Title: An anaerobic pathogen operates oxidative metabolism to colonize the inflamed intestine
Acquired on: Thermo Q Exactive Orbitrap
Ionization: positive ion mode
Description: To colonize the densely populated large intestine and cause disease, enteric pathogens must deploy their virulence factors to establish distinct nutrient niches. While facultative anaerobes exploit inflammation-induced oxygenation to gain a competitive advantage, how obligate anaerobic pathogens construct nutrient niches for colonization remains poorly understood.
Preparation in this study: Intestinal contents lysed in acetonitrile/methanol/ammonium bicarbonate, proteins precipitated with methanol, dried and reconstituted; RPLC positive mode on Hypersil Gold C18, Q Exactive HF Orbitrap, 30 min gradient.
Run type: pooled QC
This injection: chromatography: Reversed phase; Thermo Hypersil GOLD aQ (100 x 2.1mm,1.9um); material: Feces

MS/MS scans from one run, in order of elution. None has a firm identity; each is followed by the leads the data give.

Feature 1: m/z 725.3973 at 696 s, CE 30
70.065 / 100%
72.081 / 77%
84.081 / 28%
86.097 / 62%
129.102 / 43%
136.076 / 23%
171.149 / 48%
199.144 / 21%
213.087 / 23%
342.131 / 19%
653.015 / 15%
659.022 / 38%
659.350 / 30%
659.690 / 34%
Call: Low-mass fragments fit 171.149 C9H19N2O+, 136.076 C8H10NO+, 129.102 C6H13N2O+, 86.097 C5H12N+, 84.081 C5H10N+, 72.081 C4H10N+, 70.065 C4H8N+.

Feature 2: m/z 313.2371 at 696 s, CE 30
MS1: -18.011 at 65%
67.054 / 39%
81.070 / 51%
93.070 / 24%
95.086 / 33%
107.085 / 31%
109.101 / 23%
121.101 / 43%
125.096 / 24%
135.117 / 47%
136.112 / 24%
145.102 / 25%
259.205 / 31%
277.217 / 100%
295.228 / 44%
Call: Neutral losses: H2O to 295.228, 2 H2O to 277.217, 3 H2O to 259.205. Low-mass fragments fit 136.112 C9H14N+, 135.117 C10H15+, 125.096 C8H13O+, 121.101 C9H13+, 109.101 C8H13+, 107.085 C8H11+, 95.086 C7H11+, 93.070 C7H9+, 81.070 C6H9+, 67.054 C5H7+.

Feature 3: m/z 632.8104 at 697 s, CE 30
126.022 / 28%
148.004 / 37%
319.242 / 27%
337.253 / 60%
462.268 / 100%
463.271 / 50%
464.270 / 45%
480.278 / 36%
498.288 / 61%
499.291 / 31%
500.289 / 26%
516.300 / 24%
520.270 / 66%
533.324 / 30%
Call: No confident match or formula. The spectrum may be mixed.

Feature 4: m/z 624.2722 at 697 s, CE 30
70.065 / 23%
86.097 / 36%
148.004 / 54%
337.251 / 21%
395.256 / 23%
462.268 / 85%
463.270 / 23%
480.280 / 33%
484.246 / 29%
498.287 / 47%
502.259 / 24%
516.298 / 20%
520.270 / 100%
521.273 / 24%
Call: Low-mass fragments fit 86.097 C5H12N+, 70.065 C4H8N+.

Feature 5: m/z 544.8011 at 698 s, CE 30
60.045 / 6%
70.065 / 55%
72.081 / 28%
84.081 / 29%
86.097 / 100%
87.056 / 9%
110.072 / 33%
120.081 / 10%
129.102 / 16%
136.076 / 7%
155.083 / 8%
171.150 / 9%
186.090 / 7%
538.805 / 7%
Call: Low-mass fragments fit 136.076 C8H10NO+, 129.102 C6H13N2O+, 120.081 C8H10N+, 110.072 C5H8N3+, 87.056 C3H7N2O+, 86.097 C5H12N+, 84.081 C5H10N+, 72.081 C4H10N+, 70.065 C4H8N+, 60.045 C2H6NO+. The spectrum may be mixed.

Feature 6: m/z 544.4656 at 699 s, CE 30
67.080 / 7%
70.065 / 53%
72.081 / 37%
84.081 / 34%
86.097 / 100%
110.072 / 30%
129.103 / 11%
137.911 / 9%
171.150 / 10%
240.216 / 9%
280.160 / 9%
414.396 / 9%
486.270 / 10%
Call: Low-mass fragments fit 171.150 C9H19N2O+, 110.072 C5H8N3+, 86.097 C5H12N+, 84.081 C5H10N+, 72.081 C4H10N+, 70.065 C4H8N+. Formula candidates: C34H62N3S+, score 0.22. The spectrum may be mixed.

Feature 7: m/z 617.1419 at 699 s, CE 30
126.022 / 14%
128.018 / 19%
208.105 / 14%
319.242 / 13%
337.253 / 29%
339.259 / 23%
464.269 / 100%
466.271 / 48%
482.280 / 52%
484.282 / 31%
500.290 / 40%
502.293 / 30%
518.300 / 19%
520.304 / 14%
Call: Unassigned.

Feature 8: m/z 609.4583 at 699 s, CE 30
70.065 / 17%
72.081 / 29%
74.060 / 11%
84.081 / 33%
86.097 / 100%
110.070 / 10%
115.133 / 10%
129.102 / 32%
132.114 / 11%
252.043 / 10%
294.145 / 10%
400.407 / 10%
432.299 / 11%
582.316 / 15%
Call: Low-mass fragments fit 132.114 C5H14N3O+, 129.102 C6H13N2O+, 86.097 C5H12N+, 84.081 C5H10N+, 74.060 C3H8NO+, 72.081 C4H10N+, 70.065 C4H8N+. Formula candidates: C33H61N4O6+, score 0.18.

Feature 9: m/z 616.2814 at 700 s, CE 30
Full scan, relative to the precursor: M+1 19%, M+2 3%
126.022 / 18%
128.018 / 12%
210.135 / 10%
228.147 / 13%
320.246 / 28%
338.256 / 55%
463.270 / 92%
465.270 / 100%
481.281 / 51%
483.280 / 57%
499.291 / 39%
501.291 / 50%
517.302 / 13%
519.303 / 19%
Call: Formula candidates: C33H41F3N3O3S+, score 0.32.

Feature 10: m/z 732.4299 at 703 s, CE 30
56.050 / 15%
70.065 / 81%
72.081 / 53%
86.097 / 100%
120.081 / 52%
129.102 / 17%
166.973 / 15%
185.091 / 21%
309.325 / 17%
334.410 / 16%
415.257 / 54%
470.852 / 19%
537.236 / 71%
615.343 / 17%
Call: Low-mass fragments fit 129.102 C6H13N2O+, 120.081 C8H10N+, 86.097 C5H12N+, 72.081 C4H10N+, 70.065 C4H8N+, 56.050 C3H6N+.

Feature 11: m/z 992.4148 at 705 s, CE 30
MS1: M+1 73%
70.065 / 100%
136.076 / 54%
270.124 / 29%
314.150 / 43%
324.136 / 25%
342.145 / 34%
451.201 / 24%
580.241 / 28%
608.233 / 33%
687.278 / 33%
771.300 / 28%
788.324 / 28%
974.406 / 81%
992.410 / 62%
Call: [M+H]+ of C50H57N9O13; probably Legumenin, CC(C)C1NC(=O)C2NC(=O)C(Cc3ccc(O)cc3)NC(=O)C3CCCN3C(=O)C3CC(Oc4ccc(cc4)CC(NC1=O)C(=O)NC(C(C)O)C(=O)NC(C(=O)O)Cc1cn2c2ccccc12)C(=O)N3 or a near isomer. Likely class: Carboxylic acids and derivatives.
Possible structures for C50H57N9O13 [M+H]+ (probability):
- Legumenin, CC(C)C1NC(=O)C2NC(=O)C(Cc3ccc(O)cc3)NC(=O)C3CCCN3C(=O)C3CC(Oc4ccc(cc4)CC(NC1=O)C(=O)NC(C(C)O)C(=O)NC(C(=O)O)Cc1cn2c2ccccc12)C(=O)N3 (37%)
- other (63%)
Assigned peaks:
- 992.410: C50H58N9O13+ precursor
- 974.406: C50H56N9O12+
- 342.145: C18H20N3O4+
- 314.150: C17H20N3O3+
- 270.124: C15H16N3O2+
- 136.076: C8H10NO+
- 70.065: C4H8N+

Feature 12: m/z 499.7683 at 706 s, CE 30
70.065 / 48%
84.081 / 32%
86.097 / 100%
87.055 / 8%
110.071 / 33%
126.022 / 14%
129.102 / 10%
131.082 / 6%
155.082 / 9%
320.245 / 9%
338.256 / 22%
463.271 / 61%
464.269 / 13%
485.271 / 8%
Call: Low-mass fragments fit 155.082 C7H11N2O2+, 131.082 C5H11N2O2+, 129.102 C6H13N2O+, 110.071 C5H8N3+, 87.055 C3H7N2O+, 86.097 C5H12N+, 84.081 C5H10N+, 70.065 C4H8N+. The spectrum may be mixed.

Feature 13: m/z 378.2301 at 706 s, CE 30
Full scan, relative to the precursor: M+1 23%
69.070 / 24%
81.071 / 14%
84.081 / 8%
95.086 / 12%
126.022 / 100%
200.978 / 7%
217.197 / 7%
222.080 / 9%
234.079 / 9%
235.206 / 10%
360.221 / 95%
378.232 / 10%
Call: A weak lead: FA 16:1;O amide of taurine, C18H35NO5S, [M+H]+.
Assigned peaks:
- 378.232: C18H36NO5S+ precursor
- 360.221: C18H34NO4S+
- 235.206: C16H27O+
- 234.079: C9H16NO4S+
- 222.080: C8H16NO4S+
- 126.022: C2H8NO3S+
- 95.086: C7H11+
- 84.081: C5H10N+
- 81.071: C6H9+
- 69.070: C5H9+

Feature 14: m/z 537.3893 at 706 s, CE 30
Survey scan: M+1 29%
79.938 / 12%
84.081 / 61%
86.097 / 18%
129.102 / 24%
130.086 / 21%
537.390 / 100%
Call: [M+H]+ of C30H52N2O6; probably Lys-CA, CC(CCC(=O)NC(CCCCN)C(=O)O)C1CCC2C3C(O)CC4CC(O)CCC4(C)C3CC(O)C12C or a near isomer. Likely class: Steroids and steroid derivatives.
Assigned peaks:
- 537.390: C30H53N2O6+ precursor
- 130.086: C6H12NO2+
- 129.102: C6H13N2O+
- 86.097: C5H12N+
- 84.081: C5H10N+

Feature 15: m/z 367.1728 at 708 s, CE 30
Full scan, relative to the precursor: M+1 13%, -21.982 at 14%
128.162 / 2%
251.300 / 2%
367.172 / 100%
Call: The ion is C17H28NaO7+. This ion alone may not settle the call.

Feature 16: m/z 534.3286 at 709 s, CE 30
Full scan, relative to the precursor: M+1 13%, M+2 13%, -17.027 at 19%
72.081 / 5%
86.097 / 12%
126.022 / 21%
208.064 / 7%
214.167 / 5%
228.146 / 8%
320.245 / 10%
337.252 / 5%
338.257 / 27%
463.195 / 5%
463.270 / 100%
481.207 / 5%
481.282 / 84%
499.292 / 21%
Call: Tentative composition C26H49N2O7S+. What was isolated is the M+1 isotope of that ion.

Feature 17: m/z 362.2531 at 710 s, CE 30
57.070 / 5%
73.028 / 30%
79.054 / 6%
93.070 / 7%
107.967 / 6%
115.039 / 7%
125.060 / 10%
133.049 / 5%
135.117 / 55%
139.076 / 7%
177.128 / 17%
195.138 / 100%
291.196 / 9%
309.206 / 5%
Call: C18H36NO6+; most likely C18H32O6 as [M+NH4]+. No structure assigned. The spectrum may be mixed.
Assigned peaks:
- 309.206: C18H29O4+
- 291.196: C18H27O3+
- 195.138: C12H19O2+
- 177.128: C12H17O+
- 139.076: C8H11O2+
- 135.117: C10H15+
- 133.049: C5H9O4+
- 125.060: C7H9O2+
- 115.039: C5H7O3+
- 93.070: C7H9+
- 79.054: C6H7+
- 73.028: C3H5O2+
- 57.070: C4H9+

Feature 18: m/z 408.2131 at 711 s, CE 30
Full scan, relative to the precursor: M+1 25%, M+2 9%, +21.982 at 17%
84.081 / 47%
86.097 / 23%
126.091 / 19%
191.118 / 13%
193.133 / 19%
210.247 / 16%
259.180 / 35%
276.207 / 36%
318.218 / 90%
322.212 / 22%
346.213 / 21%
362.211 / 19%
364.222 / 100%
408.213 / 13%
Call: C20H30N3O6+; most likely C20H29N3O6 as [M+H]+. No structure assigned.
Assigned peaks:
- 408.213: C20H30N3O6+ precursor
- 364.222: C19H30N3O4+
- 346.213: C19H28N3O3+
- 322.212: C17H28N3O3+
- 318.218: C18H28N3O2+
- 276.207: C16H26N3O+
- 259.180: C16H23N2O+
- 193.133: C11H17N2O+
- 191.118: C11H15N2O+
- 126.091: C7H12NO+
- 86.097: C5H12N+
- 84.081: C5H10N+

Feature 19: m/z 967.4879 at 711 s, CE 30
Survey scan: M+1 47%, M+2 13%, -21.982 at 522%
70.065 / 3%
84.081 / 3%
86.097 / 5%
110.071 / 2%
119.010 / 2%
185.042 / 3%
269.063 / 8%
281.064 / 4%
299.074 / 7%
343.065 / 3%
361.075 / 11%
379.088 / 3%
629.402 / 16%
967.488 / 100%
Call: Low-mass fragments fit 110.071 C5H8N3+, 86.097 C5H12N+, 84.081 C5H10N+, 70.065 C4H8N+.

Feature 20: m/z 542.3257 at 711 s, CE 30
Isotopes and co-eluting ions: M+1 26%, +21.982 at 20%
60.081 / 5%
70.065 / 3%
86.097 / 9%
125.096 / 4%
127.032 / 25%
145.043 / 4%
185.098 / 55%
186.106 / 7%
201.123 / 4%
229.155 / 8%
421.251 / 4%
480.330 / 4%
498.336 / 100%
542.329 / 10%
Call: Neutral losses: CO2 to 498.336. Low-mass fragments fit 86.097 C5H12N+. Formula candidates: C27H48N3O6S+, score 0.17.

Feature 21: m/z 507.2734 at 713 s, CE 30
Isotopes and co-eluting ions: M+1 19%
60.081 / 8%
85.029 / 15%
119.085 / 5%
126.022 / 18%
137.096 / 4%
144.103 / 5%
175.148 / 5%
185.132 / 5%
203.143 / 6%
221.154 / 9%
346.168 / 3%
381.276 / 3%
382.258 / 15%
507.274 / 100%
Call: C23H43N2O8S+; most likely C23H42N2O8S as [M+H]+. No structure assigned.
Possible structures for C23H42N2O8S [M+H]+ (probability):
- C[N+](C)(C)CC(CC(=O)[O-])OC(=O)CCCCCCCC=CCCCC(=O)NCCS(=O)(=O)O (in silico) (11%)
- other (89%)
Assigned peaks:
- 507.274: C23H43N2O8S+ precursor
- 382.258: C21H36NO5+
- 381.276: C21H37N2O4+
- 346.168: C16H28NO5S+
- 221.154: C14H21O2+
- 203.143: C14H19O+
- 185.132: C14H17+
- 175.148: C13H19+
- 144.103: C7H14NO2+
- 137.096: C9H13O+
- 126.022: C2H8NO3S+
- 119.085: C9H11+
- 85.029: C4H5O2+
- 60.081: C3H10N+

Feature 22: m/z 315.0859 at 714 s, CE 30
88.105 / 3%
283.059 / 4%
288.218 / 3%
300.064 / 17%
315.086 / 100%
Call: C17H15O6+; most likely C17H14O6 as [M+H]+. No structure assigned.
Possible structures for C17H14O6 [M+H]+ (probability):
- Ermanin, COc1ccc(-c2oc3cc(O)cc(O)c3c(=O)c2OC)cc1 (30%)
- Pectolinarigenin, COc1ccc(-c2cc(=O)c3c(O)c(OC)c(O)cc3o2)cc1 (4%)
- 7,3'-Di-O-methylorobol, COc1cc(O)c2c(=O)c(-c3ccc(O)c(OC)c3)coc2c1 (4%)
- other (62%)
Assigned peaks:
- 315.086: C17H15O6+ precursor
- 300.064: C16H12O6+•

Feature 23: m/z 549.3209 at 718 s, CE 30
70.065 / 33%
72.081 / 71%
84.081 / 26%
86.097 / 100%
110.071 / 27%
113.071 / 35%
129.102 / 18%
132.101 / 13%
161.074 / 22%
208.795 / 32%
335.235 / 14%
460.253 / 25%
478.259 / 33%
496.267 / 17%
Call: Tentative composition C26H49N2O8S+. This ion alone may not settle the call. The spectrum may be mixed.
Assigned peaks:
- 460.253: C26H38NO4S+
- 335.235: C16H35N2O3S+
- 161.074: C6H13N2OS+
- 132.101: C6H14NO2+
- 129.102: C6H13N2O+
- 113.071: C5H9N2O+
- 86.097: C5H12N+
- 84.081: C5H10N+
- 72.081: C4H10N+
- 70.065: C4H8N+

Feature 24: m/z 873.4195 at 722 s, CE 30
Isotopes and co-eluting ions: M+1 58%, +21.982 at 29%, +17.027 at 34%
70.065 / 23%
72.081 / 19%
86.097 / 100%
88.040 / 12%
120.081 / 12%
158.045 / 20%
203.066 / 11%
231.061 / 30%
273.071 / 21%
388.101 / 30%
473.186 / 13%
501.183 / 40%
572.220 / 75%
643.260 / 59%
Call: Low-mass fragments fit 158.045 C6H8NO4+, 120.081 C8H10N+, 88.040 C3H6NO2+, 86.097 C5H12N+, 72.081 C4H10N+, 70.065 C4H8N+.

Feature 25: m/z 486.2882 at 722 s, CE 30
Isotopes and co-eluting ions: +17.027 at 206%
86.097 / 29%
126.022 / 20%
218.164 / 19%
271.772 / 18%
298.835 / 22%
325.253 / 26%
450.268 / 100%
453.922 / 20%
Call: [M+H]+ of C25H43NO6S; probably CC(CC(=O)NCCS(=O)(=O)O)C1CCC2C3C(O)CC4CC(O)CCC4(C)C3CCC12C or a near isomer. Likely class: Steroids and steroid derivatives.
Possible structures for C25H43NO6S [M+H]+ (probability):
- CC(CC(=O)NCCS(=O)(=O)O)C1CCC2C1C(C)CC1C2C(O)CC2CC(O)CCC21C (20%)
- CC(CC(=O)NCCS(=O)(=O)O)C1CCC2C3C(O)CC4CC(O)CCC4(C)C3CCC12C (6%)
- CC(CCC(=O)NCS(=O)(=O)O)C1CCC2C3C(O)CC4CC(O)CCC4(C)C3CCC12C (4%)
- other (70%)
Assigned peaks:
- 450.268: C25H40NO4S+
- 325.253: C23H33O+
- 126.022: C2H8NO3S+
- 86.097: C5H12N+

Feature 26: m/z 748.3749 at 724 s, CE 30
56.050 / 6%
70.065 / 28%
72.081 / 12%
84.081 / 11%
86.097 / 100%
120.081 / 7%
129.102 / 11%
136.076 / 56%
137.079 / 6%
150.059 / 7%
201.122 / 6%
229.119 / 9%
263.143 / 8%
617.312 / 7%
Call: Low-mass fragments fit 136.076 C8H10NO+, 129.102 C6H13N2O+, 120.081 C8H10N+, 86.097 C5H12N+, 84.081 C5H10N+, 72.081 C4H10N+, 70.065 C4H8N+, 56.050 C3H6N+. The spectrum may be mixed.

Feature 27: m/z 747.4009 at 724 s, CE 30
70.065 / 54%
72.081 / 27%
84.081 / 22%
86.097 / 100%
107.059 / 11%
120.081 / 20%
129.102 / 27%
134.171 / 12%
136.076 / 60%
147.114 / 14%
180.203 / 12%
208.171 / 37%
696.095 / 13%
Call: Low-mass fragments fit 136.076 C8H10NO+, 129.102 C6H13N2O+, 120.081 C8H10N+, 86.097 C5H12N+, 84.081 C5H10N+, 72.081 C4H10N+, 70.065 C4H8N+. Formula candidates: C46H55N2O7+, score 0.12.

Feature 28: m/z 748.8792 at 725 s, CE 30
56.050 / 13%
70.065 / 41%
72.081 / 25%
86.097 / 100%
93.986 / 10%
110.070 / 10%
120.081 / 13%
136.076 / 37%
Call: Low-mass fragments fit 136.076 C8H10NO+, 120.081 C8H10N+, 86.097 C5H12N+, 72.081 C4H10N+, 70.065 C4H8N+, 56.050 C3H6N+. The spectrum may be mixed.

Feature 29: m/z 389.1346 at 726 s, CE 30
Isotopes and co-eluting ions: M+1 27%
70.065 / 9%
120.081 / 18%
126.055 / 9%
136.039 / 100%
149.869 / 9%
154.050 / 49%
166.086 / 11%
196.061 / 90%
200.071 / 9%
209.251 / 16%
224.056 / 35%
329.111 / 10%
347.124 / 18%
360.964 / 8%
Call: Tentative composition C19H21N2O7+.
Possible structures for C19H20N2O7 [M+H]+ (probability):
- bis[4-(ethoxycarbonylamino)phenyl] carbonate, CCOC(=O)Nc1ccc(OC(=O)Oc2ccc(NC(=O)OCC)cc2)cc1 (13%)
- other (87%)
Assigned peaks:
- 347.124: C17H19N2O6+
- 224.056: C10H10NO5+
- 200.071: C12H10NO2+
- 196.061: C9H10NO4+
- 166.086: C9H12NO2+
- 154.050: C7H8NO3+
- 136.039: C7H6NO2+
- 126.055: C6H8NO2+
- 120.081: C8H10N+
- 70.065: C4H8N+
